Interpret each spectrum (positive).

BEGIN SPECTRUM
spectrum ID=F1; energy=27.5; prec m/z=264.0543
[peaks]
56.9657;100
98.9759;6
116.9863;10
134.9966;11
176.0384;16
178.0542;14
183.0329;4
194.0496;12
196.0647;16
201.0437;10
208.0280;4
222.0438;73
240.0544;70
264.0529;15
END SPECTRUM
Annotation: Likely calcium adduct ion: CaC11H14NO4+.

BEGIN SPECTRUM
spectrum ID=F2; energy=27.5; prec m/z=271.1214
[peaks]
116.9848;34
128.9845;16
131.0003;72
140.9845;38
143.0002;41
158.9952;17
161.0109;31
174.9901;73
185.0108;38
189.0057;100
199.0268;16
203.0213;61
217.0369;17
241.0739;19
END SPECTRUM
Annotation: Likely calcium adduct ion: CaC9H26NO3Cl+.

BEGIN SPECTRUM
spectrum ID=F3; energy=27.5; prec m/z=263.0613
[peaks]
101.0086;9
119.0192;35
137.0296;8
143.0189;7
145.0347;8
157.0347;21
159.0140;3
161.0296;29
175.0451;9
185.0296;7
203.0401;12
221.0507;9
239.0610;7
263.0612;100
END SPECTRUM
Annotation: Mass differences fit C2H2O to 221.0507, C2H4O2 to 203.0401, C6H10O5 to 101.0086.

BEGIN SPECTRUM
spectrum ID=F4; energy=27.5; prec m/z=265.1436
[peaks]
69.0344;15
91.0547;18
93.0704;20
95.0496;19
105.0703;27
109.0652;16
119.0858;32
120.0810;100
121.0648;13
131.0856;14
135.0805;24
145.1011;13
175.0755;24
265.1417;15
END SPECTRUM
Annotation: Mass differences fit C6H10O4 to 119.0858. Small ions: 145.1011 C11H13+, 135.0805 C9H11O+, 131.0856 C10H11+, 121.0648 C8H9O+, 120.0810 C8H10N+, 119.0858 C9H11+, 109.0652 C7H9O+, 105.0703 C8H9+, 95.0496 C6H7O+, 93.0704 C7H9+, 91.0547 C7H7+. Possible markers: 120.0810 (phenylalanine immonium), 91.0547 (benzyl or tropylium).

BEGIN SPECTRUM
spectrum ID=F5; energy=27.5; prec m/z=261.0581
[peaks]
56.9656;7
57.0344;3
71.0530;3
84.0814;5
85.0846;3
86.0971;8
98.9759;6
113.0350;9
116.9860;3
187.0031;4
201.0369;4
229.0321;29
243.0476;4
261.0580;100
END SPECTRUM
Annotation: Mass differences fit H2O to 243.0476, CH4O to 229.0321, C2H4O2 to 201.0369. Small ions: 113.0350 C4H5N2O2+.

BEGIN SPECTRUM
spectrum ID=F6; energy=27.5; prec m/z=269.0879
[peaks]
56.9657;7
60.0453;8 C2H6NO+
83.0610;6 C4H7N2+
93.0455;4
110.0717;47 C5H8N3+
136.0619;11
136.0757;8 C8H10NO+
137.0459;100 C5H5N4O+
156.0768;7 C6H10N3O2+
165.0545;5
174.0076;6
182.0812;8 C9H12NO3+ loss of CHN3O2
251.1502;4
END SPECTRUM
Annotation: [M+H]+ of C10H12N4O5, probably Inosine, O=c1nc[nH]c2c1ncn2C1OC(CO)C(O)C1O. Class: Purine nucleosides.
Ranked candidates for C10H12N4O5 [M+H]+: 76% Inosine, O=c1nc[nH]c2c1ncn2C1OC(CO)C(O)C1O | 4% Allopurinol riboside, OCC1OC(n2ncc3c(O)ncnc32)C(O)C1O | 20% none of these

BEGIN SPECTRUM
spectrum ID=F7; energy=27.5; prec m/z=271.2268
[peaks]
55.0551;73 C4H7+
67.0550;71 C5H7+
69.0707;100 C5H9+
81.0706;99 C6H9+
83.0862;61 C6H11+
93.0704;49 C7H9+
95.0860;94 C7H11+
97.1017;56 C7H13+
105.0704;39 C8H9+
107.0860;38 C8H11+
109.1015;58 C8H13+
119.0857;42 C9H11+
121.1014;39 C9H13+
159.0803;50
END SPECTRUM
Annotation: Ion formula C16H31O3+; adduct and structure open. Class: Fatty Acyls.

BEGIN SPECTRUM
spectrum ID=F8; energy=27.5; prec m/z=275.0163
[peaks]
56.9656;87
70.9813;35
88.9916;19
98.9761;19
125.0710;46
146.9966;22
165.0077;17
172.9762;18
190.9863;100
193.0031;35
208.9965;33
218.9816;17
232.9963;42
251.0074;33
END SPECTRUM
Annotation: Likely calcium adduct ion: CaC5H12N2O7Na+.

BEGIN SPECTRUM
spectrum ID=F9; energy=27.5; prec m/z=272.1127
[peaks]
69.0343;17 C4H5O+
73.0292;13 C3H5O2+
99.0445;12 C5H7O2+
118.0655;14 C8H8N+
120.0447;39 C7H6NO+
122.0603;14 C7H8NO+
132.0445;100 C8H6NO+
134.0600;12 C8H8NO+
146.0602;16 C9H8NO+
150.0550;78 C8H8NO2+
172.0757;16 C11H10NO+
218.0812;39 C12H12NO3+ loss of 3 H2O
254.1024;18 C12H16NO5+ loss of H2O
272.1129;62 precursor
END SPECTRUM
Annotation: [M+H]+ of C12H17NO6, probably O=C(O)c1ccccc1NCC(O)C(O)C(O)CO. Class: Benzene and substituted derivatives.
Ranked candidates for C12H17NO6 [M+H]+: 72% O=C(O)c1ccccc1NCC(O)C(O)C(O)CO | 28% none of these

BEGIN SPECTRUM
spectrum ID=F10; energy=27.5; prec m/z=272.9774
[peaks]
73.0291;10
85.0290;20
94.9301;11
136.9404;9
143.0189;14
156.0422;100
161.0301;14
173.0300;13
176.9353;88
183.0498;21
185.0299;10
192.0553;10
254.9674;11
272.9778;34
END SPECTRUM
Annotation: Mass differences fit H2O to 254.9674.

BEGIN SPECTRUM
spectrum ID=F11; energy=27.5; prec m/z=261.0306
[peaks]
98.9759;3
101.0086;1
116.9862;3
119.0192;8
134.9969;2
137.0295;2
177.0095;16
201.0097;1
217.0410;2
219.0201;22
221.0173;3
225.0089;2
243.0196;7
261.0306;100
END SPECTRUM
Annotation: Mass differences fit H2O to 243.0196, C2H2O to 219.0201.

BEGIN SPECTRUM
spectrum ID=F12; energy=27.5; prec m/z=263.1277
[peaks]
69.0343;7 C4H5O+
71.0499;15 C4H7O+
85.0291;10 C4H5O2+
105.0703;10 C8H9+
107.0859;13 C8H11+
137.0961;10 C9H13O+
147.1168;11 C11H15+
173.0964;9 C12H13O+ loss of C3H6O3
175.1118;25 C12H15O+ loss of C3H4O3
189.1274;12 C13H17O+ loss of C2H2O3
193.1225;9 C12H17O2+ loss of C3H2O2
199.1118;11 C14H15O+ loss of CH2O2 + H2O
217.1224;8 C14H17O2+ loss of CH2O2
263.1279;100 precursor
END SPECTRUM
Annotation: Tentatively Austricine, CC1=CC(=O)C2=C(C)CC(O)C3C(C)C(=O)OC3C12 (C15H18O4, [M+H]+).
Ranked candidates for C15H18O4 [M+H]+: 57% Austricine, CC1=CC(=O)C2=C(C)CC(O)C3C(C)C(=O)OC3C12 | 11% CC1=C2C3OC(=O)C(C)C3C3OC3C2(C)CCC1=O | 3% Artemisin, CC1=C2C3OC(=O)C(C)C3C(O)CC2(C)C=CC1=O | 29% none of these

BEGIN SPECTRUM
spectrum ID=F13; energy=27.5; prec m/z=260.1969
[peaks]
56.0503;4
83.0610;5 C4H7N2+
84.0450;9 C4H6NO+
84.0814;100 C5H10N+
86.0970;12 C5H12N+
101.1078;3
129.1023;12 C6H13N2O+
130.0863;4 C6H12NO2+
147.1127;7 C6H15N2O2+
197.1285;4
242.1496;5
243.1707;8 C12H23N2O3+ loss of NH3
260.1970;14 precursor
END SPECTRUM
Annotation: Tentatively H-Lys-Leu-OH, CC(C)CC(NC(=O)C(N)CCCCN)C(=O)O or a related isomer (C12H25N3O3, [M+H]+). Class: Carboxylic acids and derivatives.
Ranked candidates for C12H25N3O3 [M+H]+: 56% H-Lys-Leu-OH, CC(C)CC(NC(=O)C(N)CCCCN)C(=O)O | 4% Lysyl-Isoleucine, CCC(C)C(NC(=O)C(N)CCCCN)C(=O)O | 40% none of these

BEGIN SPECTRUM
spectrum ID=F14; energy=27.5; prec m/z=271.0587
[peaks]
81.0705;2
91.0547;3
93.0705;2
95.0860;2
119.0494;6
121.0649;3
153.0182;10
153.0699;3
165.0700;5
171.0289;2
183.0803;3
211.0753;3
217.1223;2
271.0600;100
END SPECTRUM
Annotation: Small ions: 121.0649 C8H9O+, 93.0705 C7H9+, 91.0547 C7H7+, 81.0705 C6H9+. Possible markers: 91.0547 (benzyl or tropylium).

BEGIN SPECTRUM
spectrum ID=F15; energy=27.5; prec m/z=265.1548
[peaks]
55.0551;12 C4H7+
72.0816;100 C4H10N+
120.0810;13 C8H10N+
166.0864;11 C9H12NO2+ loss of C5H9NO
END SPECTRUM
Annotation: Likely Valylphenylalanine, CC(C)C(N)C(=O)NC(Cc1ccccc1)C(=O)O or a close isomer (C14H20N2O3, [M+H]+). Class: Carboxylic acids and derivatives.
Ranked candidates for C14H20N2O3 [M+H]+: 77% Valylphenylalanine, CC(C)C(N)C(=O)NC(Cc1ccccc1)C(=O)O | 23% none of these

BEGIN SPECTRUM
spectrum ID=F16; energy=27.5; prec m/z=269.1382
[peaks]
55.0551;38 C4H7+
67.0551;28 C5H7+
69.0343;65 C4H5O+
69.0707;27 C5H9+
81.0341;48 C5H5O+
81.0705;35 C6H9+
83.0498;51 C5H7O+
93.0704;33 C7H9+
95.0861;42 C7H11+
111.0808;100 C7H11O+
139.0753;70 C8H11O2+
141.0910;75 C8H13O2+
209.1171;41 C12H17O3+ loss of C2H4O2
269.1383;28 precursor
END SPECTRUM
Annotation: Likely formula C14H20O5 ([M+H]+, ion C14H21O5+).

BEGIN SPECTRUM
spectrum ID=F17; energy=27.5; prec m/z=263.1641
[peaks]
81.0705;61 C6H9+
91.0548;25 C7H7+
104.9927;100
105.0703;56 C8H9+
107.0859;40 C8H11+
109.0651;28 C7H9O+
119.0858;27 C9H11+
143.0856;30 C11H11+
145.1011;27 C11H13+
171.1169;53 C13H15+ loss of C3H8O3
217.1223;34 C14H17O2+ loss of C2H6O
231.1381;32 C15H19O2+ loss of CH4O
245.1170;26
263.1645;42 precursor
END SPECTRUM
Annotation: Ion formula C16H23O3+; adduct and structure open.
Ranked candidates for C16H22O3 [M+H]+: 7% Methyl pechueloate, C=C(C(=O)OC)C1CCC(C)C2CC(=O)C(C)=C2C1 | 3% C=C1CCCC2(C)CC3(OC)OC(=O)C(C)=C3CC12 | 90% none of these

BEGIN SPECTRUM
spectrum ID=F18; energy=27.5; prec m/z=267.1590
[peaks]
57.0344;24 C3H5O+
67.0551;14 C5H7+
79.0551;12 C6H7+
81.0342;100 C5H5O+
81.0706;14 C6H9+
83.0862;19 C6H11+
91.0549;19 C7H7+
95.0496;22 C6H7O+
105.0703;17 C8H9+
119.0860;16 C9H11+
129.0701;10 C10H9+
157.1013;10 C12H13+
193.1229;20 C12H17O2+ loss of C3H6O2
267.1592;41 precursor
END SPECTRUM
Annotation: Likely formula C15H22O4 ([M+H]+, ion C15H23O4+).
Ranked candidates for C15H22O4 [M+H]+: 14% O=C(CCCCCCCc1ccco1)OCC1CO1 (in silico) | 86% none of these

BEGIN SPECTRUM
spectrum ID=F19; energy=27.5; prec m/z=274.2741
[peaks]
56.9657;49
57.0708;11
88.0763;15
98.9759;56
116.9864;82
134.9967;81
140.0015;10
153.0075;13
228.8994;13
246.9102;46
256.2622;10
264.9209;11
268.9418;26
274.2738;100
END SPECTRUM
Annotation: Best ion formula, uncertain: C16H36NO2+. Much of the strong signal is not assigned to this ion.

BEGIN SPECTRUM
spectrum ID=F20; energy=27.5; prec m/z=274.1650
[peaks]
60.0816;12 C3H10N+
71.0499;100 C4H7O+
85.0291;28 C4H5O2+
86.0971;27 C5H12N+
131.0705;8 C6H11O3+
144.1019;3
157.1338;12
185.1284;5
215.0914;11 C10H15O5+ loss of C3H9N
274.1649;54 precursor
END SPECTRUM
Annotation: Likely the lipid CAR 6:1;O (C13H23NO5, [M+H]+).

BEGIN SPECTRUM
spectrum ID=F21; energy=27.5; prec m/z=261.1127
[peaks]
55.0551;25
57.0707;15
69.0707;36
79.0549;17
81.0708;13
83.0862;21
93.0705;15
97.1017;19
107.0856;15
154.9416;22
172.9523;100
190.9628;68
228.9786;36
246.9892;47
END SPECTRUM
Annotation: Small ions: 107.0856 C8H11+, 97.1017 C7H13+, 93.0705 C7H9+.

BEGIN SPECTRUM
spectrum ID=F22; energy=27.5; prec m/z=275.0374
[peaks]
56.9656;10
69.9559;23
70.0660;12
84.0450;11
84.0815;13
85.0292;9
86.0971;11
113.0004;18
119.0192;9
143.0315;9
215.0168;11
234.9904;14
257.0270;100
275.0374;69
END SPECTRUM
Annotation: Mass differences fit H2O to 257.0270, C2H4O2 to 215.0168. Small ions: 84.0450 C4H6NO+.

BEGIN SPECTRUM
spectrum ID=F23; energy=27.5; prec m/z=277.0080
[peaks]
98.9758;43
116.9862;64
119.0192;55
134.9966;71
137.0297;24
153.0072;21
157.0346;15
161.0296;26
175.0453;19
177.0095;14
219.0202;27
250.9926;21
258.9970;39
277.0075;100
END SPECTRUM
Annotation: Mass differences fit H2O to 258.9970.

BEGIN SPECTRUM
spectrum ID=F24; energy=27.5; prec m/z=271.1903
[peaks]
55.0551;31 C4H7+
67.0550;45 C5H7+
69.0706;29 C5H9+
79.0549;21 C6H7+
81.0705;74 C6H9+
91.0547;39 C7H7+
93.0704;23 C7H9+
95.0860;82 C7H11+
119.0494;52 C8H7O+
119.0857;22 C9H11+
153.0182;100
159.0805;28
161.1324;23 C12H17+
271.1903;40 precursor
END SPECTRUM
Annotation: Ion formula C15H27O4+; adduct and structure open.

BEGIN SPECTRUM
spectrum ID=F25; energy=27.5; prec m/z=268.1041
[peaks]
106.0655;6 C7H8N+
136.0618;100 C5H6N5+ protonated adenine
151.0584;6
268.1021;5 precursor
END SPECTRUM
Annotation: [M+H]+ of C10H13N5O4, probably Adenosine, Nc1ncnc2c1ncn2C1OC(CO)C(O)C1O. Class: Purine nucleosides.
Ranked candidates for C10H13N5O4 [M+H]+: 74% Adenosine, Nc1ncnc2c1ncn2C1OC(CO)C(O)C1O | 26% none of these

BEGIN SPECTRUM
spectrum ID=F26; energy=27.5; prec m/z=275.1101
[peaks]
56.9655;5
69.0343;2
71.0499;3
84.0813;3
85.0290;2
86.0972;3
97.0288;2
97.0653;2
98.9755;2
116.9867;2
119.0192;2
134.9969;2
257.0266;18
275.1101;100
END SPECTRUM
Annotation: Small ions: 97.0653 C6H9O+, 97.0288 C5H5O2+, 85.0290 C4H5O2+, 84.0813 C5H10N+. Possible markers: 84.0813 (lysine or pipecolate immonium).

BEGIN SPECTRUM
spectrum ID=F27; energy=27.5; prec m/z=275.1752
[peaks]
91.0548;4
112.1123;5 C7H14N+
119.0494;12 C8H7O+
129.1387;4
147.0440;100 C9H7O2+ coumaroyl acylium
204.1020;70 C12H14NO2+ loss of C4H9N
275.1752;53 precursor
END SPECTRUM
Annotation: [M+H]+ of C16H22N2O2, probably O=C(C=Cc1ccc(O)cc1)NCCCN1CCCC1. Class: Cinnamic acids and derivatives.
Ranked candidates for C16H22N2O2 [M+H]+: 74% O=C(C=Cc1ccc(O)cc1)NCCCN1CCCC1 | 26% none of these

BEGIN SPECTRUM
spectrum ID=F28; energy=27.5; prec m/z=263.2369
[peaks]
55.0551;18 C4H7+
57.0707;17 C4H9+
67.0550;67 C5H7+
79.0549;20 C6H7+
81.0705;75 C6H9+
91.0549;22 C7H7+
93.0701;29 C7H9+
95.0861;82 C7H11+
107.0860;16 C8H11+
109.1013;37 C8H13+
121.1015;20 C9H13+
147.1171;16 C11H15+
245.2262;43 C18H29+ loss of H2O
263.2367;100 precursor
END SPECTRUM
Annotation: Ion formula C18H31O+; adduct and structure open. Class: Fatty Acyls.

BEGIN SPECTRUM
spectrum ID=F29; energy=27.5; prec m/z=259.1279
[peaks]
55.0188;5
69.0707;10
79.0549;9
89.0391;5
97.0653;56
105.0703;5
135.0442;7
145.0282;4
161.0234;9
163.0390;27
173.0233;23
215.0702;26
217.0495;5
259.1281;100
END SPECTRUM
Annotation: Small ions: 105.0703 C8H9+, 97.0653 C6H9O+, 89.0391 C7H5+.

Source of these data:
Species named by the depositors: Taraxacum mongolicum
MS platform: Q Exactive
Dataset: Reference metabolome of Taraxacum mongolicum, several tissues, redundant spectra removed
